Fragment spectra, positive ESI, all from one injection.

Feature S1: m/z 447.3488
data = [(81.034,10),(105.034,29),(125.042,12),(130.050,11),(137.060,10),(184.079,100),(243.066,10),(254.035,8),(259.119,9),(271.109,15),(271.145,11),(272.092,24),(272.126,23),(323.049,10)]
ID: Fragments with one fitting formula: 130.050 C5H8NO3+, 81.034 C5H5O+. It comes off at 1.5 min.

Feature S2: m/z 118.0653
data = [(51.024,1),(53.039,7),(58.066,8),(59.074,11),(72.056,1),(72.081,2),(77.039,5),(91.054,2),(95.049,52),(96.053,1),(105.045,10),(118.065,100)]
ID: Best ion formula, uncertain: C8H8N+. It comes off at 1.5 min.

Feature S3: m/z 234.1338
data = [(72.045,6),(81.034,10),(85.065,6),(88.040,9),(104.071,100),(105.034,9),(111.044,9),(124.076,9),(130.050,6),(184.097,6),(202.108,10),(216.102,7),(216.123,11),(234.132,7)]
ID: [M+H]+ of C10H19NO5; best candidate, uncertain: Methyl pantothenate, COC(=O)CCNC(=O)C(O)C(C)(C)CO. Likely class: Carboxylic acids and derivatives. Estimated probability 0.61. It comes off at 1.5 min.
Peak assignments: 72.045 C3H6NO+; 81.034 C5H5O+; 85.065 C5H9O+; 88.040 C3H6NO2+; 104.071 C4H10NO2+; 105.034 C7H5O+; 111.044 C6H7O2+; 124.076 C7H10NO+; 130.050 C5H8NO3+; 184.097 C9H14NO3+; 202.108 C9H16NO4+; 216.123 C10H18NO4+; 234.132 C10H20NO5+ precursor
Candidates for C10H19NO5 [M+H]+, with the chance of each: Methyl pantothenate, COC(=O)CCNC(=O)C(O)C(C)(C)CO: 61%; something else: 39%

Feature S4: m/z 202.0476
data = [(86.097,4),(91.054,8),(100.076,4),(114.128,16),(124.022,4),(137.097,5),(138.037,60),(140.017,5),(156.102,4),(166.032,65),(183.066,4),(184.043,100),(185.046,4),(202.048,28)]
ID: Composition C9H9NNaO3+; not identified further. Another ion of the same compound would help confirm this. Much of the strong signal is not assigned to this ion. It comes off at 1.5 min.

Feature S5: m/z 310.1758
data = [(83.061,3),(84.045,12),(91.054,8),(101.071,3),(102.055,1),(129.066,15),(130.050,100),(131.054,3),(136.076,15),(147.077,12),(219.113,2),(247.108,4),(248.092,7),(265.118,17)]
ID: Best ion formula, uncertain: C15H24N3O4+. Likely class: Carboxylic acids and derivatives. Estimated probability 0.89. It comes off at 1.6 min.
Peak assignments: 84.045 C4H6NO+; 91.054 C7H7+; 129.066 C5H9N2O2+; 130.050 C5H8NO3+; 136.076 C8H10NO+; 147.077 C5H11N2O3+; 247.108 C13H15N2O3+; 265.118 C13H17N2O4+

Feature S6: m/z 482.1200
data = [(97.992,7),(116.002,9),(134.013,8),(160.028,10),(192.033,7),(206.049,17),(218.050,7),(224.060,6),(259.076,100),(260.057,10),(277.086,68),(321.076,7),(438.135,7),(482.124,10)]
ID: Ranked ion formulas (unconfirmed): C21H25NO10P+, score 0.16. It comes off at 1.6 min.

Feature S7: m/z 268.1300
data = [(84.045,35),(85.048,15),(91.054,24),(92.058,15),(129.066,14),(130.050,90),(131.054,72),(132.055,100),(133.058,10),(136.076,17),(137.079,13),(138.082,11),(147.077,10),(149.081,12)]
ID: Fragments with one fitting formula: 147.077 C5H11N2O3+, 130.050 C5H8NO3+, 129.066 C5H9N2O2+, 91.054 C7H7+, 84.045 C4H6NO+. Commonly read as 91.054 (benzyl or tropylium), 84.045 (glutamate or glutamine fragment), though other structures fit. It comes off at 1.6 min.

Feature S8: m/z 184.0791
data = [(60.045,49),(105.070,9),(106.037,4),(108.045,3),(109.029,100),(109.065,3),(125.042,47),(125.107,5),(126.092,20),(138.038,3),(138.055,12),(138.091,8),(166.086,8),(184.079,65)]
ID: Best ion formula, uncertain: C9H14NOS+. Estimated probability 0.63. It comes off at 1.6 min.
Peak assignments: 60.045 C2H6NO+; 105.070 C8H9+; 125.042 C7H9S+; 126.092 C7H12NO+; 138.091 C8H12NO+; 184.079 C9H14NOS+ precursor

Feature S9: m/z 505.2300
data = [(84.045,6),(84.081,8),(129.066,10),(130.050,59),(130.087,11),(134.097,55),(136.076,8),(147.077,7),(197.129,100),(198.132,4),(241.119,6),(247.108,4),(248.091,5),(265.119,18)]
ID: Best ion formula, uncertain: C24H33N4O8+. A better scan would help confirm this. Estimated probability 0.77. It comes off at 1.6 min.
Peak assignments: 84.045 C4H6NO+; 84.081 C5H10N+; 129.066 C5H9N2O2+; 130.050 C5H8NO3+; 130.087 C6H12NO2+; 134.097 C9H12N+; 136.076 C8H10NO+; 147.077 C5H11N2O3+; 197.129 C10H17N2O2+; 241.119 C11H17N2O4+; 248.091 C13H14NO4+; 265.119 C13H17N2O4+

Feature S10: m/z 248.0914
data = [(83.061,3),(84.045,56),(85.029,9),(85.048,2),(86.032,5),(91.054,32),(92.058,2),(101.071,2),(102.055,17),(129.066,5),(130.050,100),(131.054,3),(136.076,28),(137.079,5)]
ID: Tentatively N-Phenylacetylglutamic acid, O=C(O)CCC(NC(=O)Cc1ccccc1)C(=O)O or a related isomer (C13H15NO5, [M+H-H2O]+). Likely class: Carboxylic acids and derivatives. Estimated probability 0.63. It comes off at 1.6 min.
Peak assignments: 84.045 C4H6NO+; 85.029 C4H5O2+; 91.054 C7H7+; 102.055 C4H8NO2+; 130.050 C5H8NO3+; 136.076 C8H10NO+
Candidates for C13H15NO5 [M+H-H2O]+, with the chance of each: N-Phenylacetylglutamic acid, O=C(O)CCC(NC(=O)Cc1ccccc1)C(=O)O: 45%; something else: 55%

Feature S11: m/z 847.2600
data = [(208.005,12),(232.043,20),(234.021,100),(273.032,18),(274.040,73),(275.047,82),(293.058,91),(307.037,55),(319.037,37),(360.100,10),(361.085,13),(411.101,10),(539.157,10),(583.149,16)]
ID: [2M+Na]+ of C15H20N6O8; best candidate, uncertain: N6-Threonylcarbamoyladenosine, CC(O)C(NC(=O)Nc1ncnc2c1ncn2C1OC(CO)C(O)C1O)C(=O)O. Likely class: Purine nucleosides. Another ion of the same compound would help confirm this. Estimated probability 0.68. It comes off at 1.7 min.

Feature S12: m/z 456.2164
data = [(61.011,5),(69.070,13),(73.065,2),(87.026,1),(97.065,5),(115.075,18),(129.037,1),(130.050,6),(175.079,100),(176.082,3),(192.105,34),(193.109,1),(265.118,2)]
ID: Fragments with one fitting formula: 130.050 C5H8NO3+, 69.070 C5H9+. Ranked ion formulas (unconfirmed): C21H34N3O6S+, score 0.32. It comes off at 1.7 min.

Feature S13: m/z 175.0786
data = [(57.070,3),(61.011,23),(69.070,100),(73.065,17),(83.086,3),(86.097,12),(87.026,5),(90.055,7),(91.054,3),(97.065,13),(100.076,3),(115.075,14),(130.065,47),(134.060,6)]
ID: Fragments with one fitting formula: 73.065 C4H9O+, 69.070 C5H9+. It comes off at 1.7 min.

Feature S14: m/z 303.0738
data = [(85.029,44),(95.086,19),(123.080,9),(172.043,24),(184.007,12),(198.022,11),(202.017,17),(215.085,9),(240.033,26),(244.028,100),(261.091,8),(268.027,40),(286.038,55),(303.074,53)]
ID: Best ion formula, uncertain: C13H16KN2O4+. Another ion of the same compound would help confirm this. Much of the strong signal is not assigned to this ion. It comes off at 1.7 min.

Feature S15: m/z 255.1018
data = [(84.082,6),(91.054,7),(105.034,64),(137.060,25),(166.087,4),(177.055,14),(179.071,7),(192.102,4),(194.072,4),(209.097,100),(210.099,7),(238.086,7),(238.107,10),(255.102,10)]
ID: [M+H]+ of C16H14O3; best candidate, uncertain: Ketoprofen, CC(C(=O)O)c1cccc(C(=O)c2ccccc2)c1. Likely class: Benzene and substituted derivatives. Estimated probability 0.54. It comes off at 1.8 min.
Peak assignments: 91.054 C7H7+; 105.034 C7H5O+; 137.060 C8H9O2+; 177.055 C10H9O3+; 179.071 C10H11O3+; 209.097 C15H13O+; 255.102 C16H15O3+ precursor
Candidates for C16H14O3 [M+H]+, with the chance of each: Ketoprofen, CC(C(=O)O)c1cccc(C(=O)c2ccccc2)c1: 54%; 1-(4-benzoylphenyl)-2-hydroxypropan-1-one, CC(O)C(=O)c1ccc(C(=O)c2ccccc2)cc1: 11%; 2-(4-methylphenyl)-3-oxo-3-phenylpropanoic acid, Cc1ccc(C(C(=O)O)C(=O)c2ccccc2)cc1: 5%; something else: 30%

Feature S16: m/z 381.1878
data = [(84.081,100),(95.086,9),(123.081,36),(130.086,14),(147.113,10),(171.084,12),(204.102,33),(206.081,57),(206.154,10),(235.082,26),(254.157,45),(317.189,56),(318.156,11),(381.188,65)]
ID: Fragments with one fitting formula: 147.113 C6H15N2O2+, 95.086 C7H11+, 84.081 C5H10N+. Commonly read as 84.081 (lysine or pipecolate immonium), though other structures fit. Ranked ion formulas (unconfirmed): C16H33N2O4S2+, score 0.33. It comes off at 1.8 min.

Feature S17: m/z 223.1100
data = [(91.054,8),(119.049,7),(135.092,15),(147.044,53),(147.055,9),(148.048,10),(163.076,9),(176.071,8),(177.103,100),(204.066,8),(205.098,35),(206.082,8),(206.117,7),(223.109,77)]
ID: Fragments with one fitting formula: 91.054 C7H7+. It comes off at 1.8 min.

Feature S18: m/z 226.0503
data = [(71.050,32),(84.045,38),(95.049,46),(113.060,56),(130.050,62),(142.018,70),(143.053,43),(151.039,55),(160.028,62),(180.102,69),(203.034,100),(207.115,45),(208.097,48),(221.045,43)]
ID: Best ion formula, uncertain: C8H13NNaO3S+. Another ion of the same compound would help confirm this. It comes off at 1.8 min.

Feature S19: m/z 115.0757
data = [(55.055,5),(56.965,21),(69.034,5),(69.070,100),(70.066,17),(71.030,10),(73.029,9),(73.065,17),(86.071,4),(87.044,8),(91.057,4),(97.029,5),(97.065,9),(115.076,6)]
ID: Neutral losses: C2H2O to 73.065, CH2O2 to 69.070. Fragments with one fitting formula: 87.044 C4H7O2+, 73.065 C4H9O+, 73.029 C3H5O2+, 70.066 C4H8N+, 69.070 C5H9+, 69.034 C4H5O+. Commonly read as 70.066 (proline immonium), though other structures fit. It comes off at 1.8 min.

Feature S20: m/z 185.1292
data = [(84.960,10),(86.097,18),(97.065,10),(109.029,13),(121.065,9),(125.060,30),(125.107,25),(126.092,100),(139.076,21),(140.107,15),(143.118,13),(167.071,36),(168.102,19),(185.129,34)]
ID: Ion C9H17N2O2+, likely [M+H]+ of C9H16N2O2; structure open. Estimated probability 0.84. It comes off at 1.8 min.
Peak assignments: 86.097 C5H12N+; 97.065 C6H9O+; 121.065 C8H9O+; 125.060 C7H9O2+; 125.107 C7H13N2+; 126.092 C7H12NO+; 139.076 C8H11O2+; 140.107 C8H14NO+; 143.118 C7H15N2O+; 168.102 C9H14NO2+; 185.129 C9H17N2O2+ precursor

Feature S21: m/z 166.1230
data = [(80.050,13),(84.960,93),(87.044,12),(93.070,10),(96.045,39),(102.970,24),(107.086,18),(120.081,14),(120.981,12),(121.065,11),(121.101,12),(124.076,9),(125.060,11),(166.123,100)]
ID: Best ion formula, uncertain: C10H16NO+. It comes off at 1.8 min.

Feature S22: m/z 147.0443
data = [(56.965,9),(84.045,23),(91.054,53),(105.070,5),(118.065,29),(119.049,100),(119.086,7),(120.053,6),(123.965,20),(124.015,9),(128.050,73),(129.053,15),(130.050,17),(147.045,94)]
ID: Composition C9H7O2+; not identified further. A better scan would help confirm this. It comes off at 1.8 min.

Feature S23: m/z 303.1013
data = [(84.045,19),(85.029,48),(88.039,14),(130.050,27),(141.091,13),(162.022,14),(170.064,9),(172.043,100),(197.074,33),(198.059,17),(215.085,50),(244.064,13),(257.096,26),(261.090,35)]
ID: Ion C12H19N2O5S+, likely [M+H]+ of C12H18N2O5S; structure open. Likely class: Carboxylic acids and derivatives. Estimated probability 0.87. It comes off at 1.9 min.
Peak assignments: 84.045 C4H6NO+; 85.029 C4H5O2+; 88.039 C3H6NO2+; 130.050 C5H8NO3+; 141.091 C8H13O2+; 162.022 C5H8NO3S+; 170.064 C8H12NOS+; 172.043 C7H10NO2S+; 197.074 C9H13N2OS+; 198.059 C9H12NO2S+; 215.085 C9H15N2O2S+; 244.064 C10H14NO4S+; 257.096 C11H17N2O3S+; 261.090 C10H17N2O4S+

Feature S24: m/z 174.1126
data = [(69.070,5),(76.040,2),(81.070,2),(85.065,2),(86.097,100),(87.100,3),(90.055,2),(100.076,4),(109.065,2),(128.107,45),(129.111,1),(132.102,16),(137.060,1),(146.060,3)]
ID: Tentatively N-acetyl-l-leucine, CC(=O)NC(CC(C)C)C(=O)O or a related isomer (C8H15NO3, [M+H]+). Estimated probability 0.63. It comes off at 1.9 min.
Peak assignments: 69.070 C5H9+; 86.097 C5H12N+; 100.076 C5H10NO+; 128.107 C7H14NO+; 132.102 C6H14NO2+
Candidates for C8H15NO3 [M+H]+, with the chance of each: N-acetyl-l-leucine, CC(=O)NC(CC(C)C)C(=O)O: 63%; N-Acetyl-allo-isoleucine, CCC(C)C(NC(C)=O)C(=O)O: 6%; N-acetyl-d-norleucine, CCCCC(NC(C)=O)C(=O)O: 6%; something else: 25%

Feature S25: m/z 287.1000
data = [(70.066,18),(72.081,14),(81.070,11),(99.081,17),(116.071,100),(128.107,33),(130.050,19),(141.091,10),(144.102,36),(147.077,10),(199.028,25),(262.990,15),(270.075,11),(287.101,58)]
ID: Tentatively Phenylacetylglutamine, NC(=O)CCC(NC(=O)Cc1ccccc1)C(=O)O or a related isomer (C13H16N2O4, [M+Na]+). Estimated probability 0.69. It comes off at 1.9 min.
Peak assignments: 70.066 C4H8N+; 72.081 C4H10N+; 81.070 C6H9+; 99.081 C6H11O+; 116.071 C5H10NO2+; 128.107 C7H14NO+; 130.050 C5H8NO3+; 141.091 C8H13O2+; 144.102 C7H14NO2+; 147.077 C5H11N2O3+; 270.075 C13H13NNaO4+; 287.101 C13H16N2NaO4+ precursor
Candidates for C13H16N2O4 [M+Na]+, with the chance of each: Phenylacetylglutamine, NC(=O)CCC(NC(=O)Cc1ccccc1)C(=O)O: 26%; something else: 74%

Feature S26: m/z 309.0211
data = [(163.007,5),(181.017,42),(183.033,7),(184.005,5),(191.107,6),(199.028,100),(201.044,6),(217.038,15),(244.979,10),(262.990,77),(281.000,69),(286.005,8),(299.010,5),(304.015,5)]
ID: Reads as calcium adduct ion (CaC11H13N2O4S+). Estimated probability 0.67. It comes off at 1.9 min.

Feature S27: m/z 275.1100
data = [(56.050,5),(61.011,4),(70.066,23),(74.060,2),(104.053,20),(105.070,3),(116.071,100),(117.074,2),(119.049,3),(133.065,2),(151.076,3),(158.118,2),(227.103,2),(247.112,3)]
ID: Fragments with one fitting formula: 116.071 C5H10NO2+, 70.066 C4H8N+, 56.050 C3H6N+. Commonly read as 70.066 (proline immonium), though other structures fit. It comes off at 1.9 min.

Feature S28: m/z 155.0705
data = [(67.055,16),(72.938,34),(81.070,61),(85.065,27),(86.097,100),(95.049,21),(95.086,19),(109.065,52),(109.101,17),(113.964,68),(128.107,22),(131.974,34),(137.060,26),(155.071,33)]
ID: Neutral losses: H2O to 137.060, CH2O2 to 109.065, C2H4O2 to 95.049, C2H2O3 to 81.070. Fragments with one fitting formula: 95.086 C7H11+, 85.065 C5H9O+, 81.070 C6H9+, 67.055 C5H7+. It comes off at 1.9 min.

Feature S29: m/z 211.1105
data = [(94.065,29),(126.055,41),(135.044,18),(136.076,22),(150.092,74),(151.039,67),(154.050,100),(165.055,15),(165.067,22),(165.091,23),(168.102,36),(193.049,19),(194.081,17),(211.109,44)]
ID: Best ion formula, uncertain: C13H16NaO+. Another ion of the same compound would help confirm this. Much of the strong signal is not assigned to this ion. It comes off at 1.9 min.

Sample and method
Species: Homo sapiens
Mass spectrometer: Q Exactive
Clinical group: healthy
Extract: methanol
Method: C18 positive ESI, Q Exactive
Material: urine
Project: Amerindians UrbanizationGradient
